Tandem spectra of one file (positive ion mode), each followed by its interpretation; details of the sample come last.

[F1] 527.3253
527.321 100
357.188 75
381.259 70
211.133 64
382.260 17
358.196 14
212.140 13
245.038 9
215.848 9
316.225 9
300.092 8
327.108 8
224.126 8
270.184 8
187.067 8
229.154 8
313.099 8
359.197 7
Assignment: [M+Na]+ of C26H48O9; a weak lead is Rha-C10-C10, CCCCCCCC(CC(=O)O)OC(=O)CC(CCCCCCC)OC1OC(C)C(O)C(O)C1O or something close to it. A better scan would help confirm this. RT = 319 s.
Ranked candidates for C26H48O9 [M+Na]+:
61% Rha-C10-C10, CCCCCCCC(CC(=O)O)OC(=O)CC(CCCCCCC)OC1OC(C)C(O)C(O)C1O
3% CCCCCCCCC(OC(=O)CC(CCCCCCC)OC1OC(C)C(O)C(O)C1O)C(=O)O
36% none of these
Peak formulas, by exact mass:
m/z 211.133 C12H19O3+
m/z 229.154 C14H22NaO+
m/z 327.108 C13H20NaO8+
m/z 381.259 C20H38NaO5+ loss of C6H10O4
m/z 527.321 C26H48NaO9+ (precursor)

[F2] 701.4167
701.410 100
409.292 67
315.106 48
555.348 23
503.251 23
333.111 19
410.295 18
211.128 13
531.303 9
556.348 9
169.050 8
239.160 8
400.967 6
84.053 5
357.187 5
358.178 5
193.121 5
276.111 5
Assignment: Ion C34H62NaO13+, likely [M+Na]+ of C34H62O13; structure open. Class: Fatty Acyls. RT = 319 s.
Ranked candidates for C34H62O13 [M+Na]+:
30% CCCCCCCCCC(CC(=O)O)OC(=O)CC(CCCCCCC)OC1OC(C)C(O)C(O)C1OC1OC(C)C(O)C(O)C1O
70% none of these
Peak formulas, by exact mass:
m/z 169.050 C8H9O4+
m/z 211.128 C10H20NaO3+
m/z 239.160 C12H24NaO3+
m/z 531.303 C23H47O13+ loss of C11H15Na
m/z 555.348 C28H52NaO9+ loss of C6H10O4
m/z 701.410 C34H62NaO13+ (precursor)

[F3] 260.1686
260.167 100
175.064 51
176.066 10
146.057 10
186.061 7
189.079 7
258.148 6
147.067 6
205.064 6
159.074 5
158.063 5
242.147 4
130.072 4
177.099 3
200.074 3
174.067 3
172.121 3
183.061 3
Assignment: Probably not a sample metabolite as such: calcium adduct ion, CaC15H26N+. A better scan would help confirm this. RT = 317 s

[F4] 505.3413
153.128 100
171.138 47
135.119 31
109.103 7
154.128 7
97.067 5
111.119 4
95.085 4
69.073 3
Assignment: [M+H]+ of C26H48O9; probably Rha-C10-C10, CCCCCCCC(CC(=O)O)OC(=O)CC(CCCCCCC)OC1OC(C)C(O)C(O)C1O or a near isomer. Class: Fatty Acyls. RT = 317 s.
Ranked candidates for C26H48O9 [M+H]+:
80% Rha-C10-C10, CCCCCCCC(CC(=O)O)OC(=O)CC(CCCCCCC)OC1OC(C)C(O)C(O)C1O
20% none of these
Peak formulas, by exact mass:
m/z 97.067 C6H9O+
m/z 135.119 C10H15+
m/z 153.128 C10H17O+
m/z 171.138 C10H19O2+

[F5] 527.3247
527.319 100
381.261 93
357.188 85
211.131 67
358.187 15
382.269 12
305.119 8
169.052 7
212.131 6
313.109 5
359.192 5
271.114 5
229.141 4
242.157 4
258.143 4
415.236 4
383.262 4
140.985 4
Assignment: [M+Na]+ of C26H48O9; probably Rha-C10-C10, CCCCCCCC(CC(=O)O)OC(=O)CC(CCCCCCC)OC1OC(C)C(O)C(O)C1O or a near isomer. Class: Fatty Acyls. RT = 312 s.
Ranked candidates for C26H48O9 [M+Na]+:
78% Rha-C10-C10, CCCCCCCC(CC(=O)O)OC(=O)CC(CCCCCCC)OC1OC(C)C(O)C(O)C1O
22% none of these
Peak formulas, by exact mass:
m/z 229.141 C10H22NaO4+
m/z 305.119 C11H22NaO8+
m/z 381.261 C20H38NaO5+ loss of C6H10O4
m/z 415.236 C21H35O8+ loss of C5H13NaO
m/z 527.319 C26H48NaO9+ (precursor)

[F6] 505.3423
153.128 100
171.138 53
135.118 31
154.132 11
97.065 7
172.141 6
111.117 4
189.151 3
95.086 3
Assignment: [M+H]+ of C26H48O9; probably Rha-C10-C10, CCCCCCCC(CC(=O)O)OC(=O)CC(CCCCCCC)OC1OC(C)C(O)C(O)C1O or a near isomer. Class: Fatty Acyls. RT = 313 s.
Ranked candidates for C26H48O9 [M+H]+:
80% Rha-C10-C10, CCCCCCCC(CC(=O)O)OC(=O)CC(CCCCCCC)OC1OC(C)C(O)C(O)C1O
20% none of these
Peak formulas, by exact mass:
m/z 97.065 C6H9O+
m/z 135.118 C10H15+
m/z 153.128 C10H17O+
m/z 171.138 C10H19O2+

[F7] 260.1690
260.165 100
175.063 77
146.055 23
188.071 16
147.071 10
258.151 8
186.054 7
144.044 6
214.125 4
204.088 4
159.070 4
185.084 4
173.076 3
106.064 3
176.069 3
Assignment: Ion C16H22NO2+, likely [M+H]+ of C16H21NO2; structure open. RT = 306 s.
Ranked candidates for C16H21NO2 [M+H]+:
25% 2-heptyl-3-hydroxy-4(1H)-Quinolone, CCCCCCCc1nc2ccccc2c(O)c1O
75% none of these
Peak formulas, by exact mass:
m/z 106.064 C7H8N+ loss of C9H14O2
m/z 144.044 C9H6NO+ loss of C7H16O
m/z 188.071 C11H10NO2+ loss of C5H12
m/z 214.125 C14H16NO+ loss of C2H6O
m/z 260.165 C16H22NO2+ (precursor)

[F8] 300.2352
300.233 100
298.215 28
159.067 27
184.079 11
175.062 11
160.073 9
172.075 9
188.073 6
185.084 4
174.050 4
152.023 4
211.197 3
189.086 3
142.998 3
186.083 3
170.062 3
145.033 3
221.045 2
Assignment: The ion is C20H30NO+. A better scan would help confirm this. RT = 315 s

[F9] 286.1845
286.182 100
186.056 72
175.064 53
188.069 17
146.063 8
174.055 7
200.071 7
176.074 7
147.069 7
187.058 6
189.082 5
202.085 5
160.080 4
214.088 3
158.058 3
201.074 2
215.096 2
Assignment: Probably not a sample metabolite as such: calcium adduct ion, CaC15H29NNa+. RT = 316 s

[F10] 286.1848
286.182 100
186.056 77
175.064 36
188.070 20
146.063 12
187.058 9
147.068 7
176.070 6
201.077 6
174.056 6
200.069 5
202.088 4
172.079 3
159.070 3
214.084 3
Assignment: Probably not a sample metabolite as such: calcium adduct ion, CaC15H29NNa+. RT = 310 s

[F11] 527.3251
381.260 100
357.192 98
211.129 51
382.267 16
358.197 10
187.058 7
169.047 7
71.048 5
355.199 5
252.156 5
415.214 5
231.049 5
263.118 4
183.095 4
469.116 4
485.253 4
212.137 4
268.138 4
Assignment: [M+Na]+ of C26H48O9; probably Rha-C10-C10, CCCCCCCC(CC(=O)O)OC(=O)CC(CCCCCCC)OC1OC(C)C(O)C(O)C1O or a near isomer. RT = 310 s.
Ranked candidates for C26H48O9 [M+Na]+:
78% Rha-C10-C10, CCCCCCCC(CC(=O)O)OC(=O)CC(CCCCCCC)OC1OC(C)C(O)C(O)C1O
22% none of these
Peak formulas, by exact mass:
m/z 71.048 C4H7O+
m/z 169.047 C6H10NaO4+
m/z 211.129 C10H20NaO3+
m/z 355.199 C15H31O9+ loss of C11H17Na
m/z 381.260 C20H38NaO5+ loss of C6H10O4

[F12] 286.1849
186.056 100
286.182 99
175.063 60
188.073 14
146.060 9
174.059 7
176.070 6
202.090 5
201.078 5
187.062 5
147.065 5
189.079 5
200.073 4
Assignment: Probably not a sample metabolite as such: calcium adduct ion, CaC15H29NNa+. RT = 308 s

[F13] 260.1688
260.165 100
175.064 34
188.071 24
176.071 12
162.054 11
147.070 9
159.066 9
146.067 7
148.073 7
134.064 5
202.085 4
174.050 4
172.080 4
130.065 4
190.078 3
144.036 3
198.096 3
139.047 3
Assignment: Probably not a sample metabolite as such: calcium adduct ion, CaC15H26N+. A better scan would help confirm this. RT = 315 s

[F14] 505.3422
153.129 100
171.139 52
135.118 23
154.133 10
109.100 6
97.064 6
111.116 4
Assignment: [M+H]+ of C26H48O9; probably Rha-C10-C10, CCCCCCCC(CC(=O)O)OC(=O)CC(CCCCCCC)OC1OC(C)C(O)C(O)C1O or a near isomer. Class: Fatty Acyls. RT = 307 s.
Ranked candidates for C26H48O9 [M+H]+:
80% Rha-C10-C10, CCCCCCCC(CC(=O)O)OC(=O)CC(CCCCCCC)OC1OC(C)C(O)C(O)C1O
20% none of these
Peak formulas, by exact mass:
m/z 97.064 C6H9O+
m/z 109.100 C8H13+
m/z 111.116 C8H15+
m/z 135.118 C10H15+
m/z 153.129 C10H17O+
m/z 171.139 C10H19O2+

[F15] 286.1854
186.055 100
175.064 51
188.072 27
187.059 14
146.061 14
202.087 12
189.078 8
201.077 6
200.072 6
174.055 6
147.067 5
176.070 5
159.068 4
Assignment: Probably not a sample metabolite as such: calcium adduct ion, CaC15H29NNa+. RT = 306 s

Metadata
Sample origin: Pseudomonas aeruginosa
Instrument: microTOF LC
Preparation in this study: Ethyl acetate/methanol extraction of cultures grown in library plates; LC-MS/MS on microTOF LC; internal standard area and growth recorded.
Strain: PA14
Genotype: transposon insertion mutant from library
Extract: ethyl acetate/methanol
Data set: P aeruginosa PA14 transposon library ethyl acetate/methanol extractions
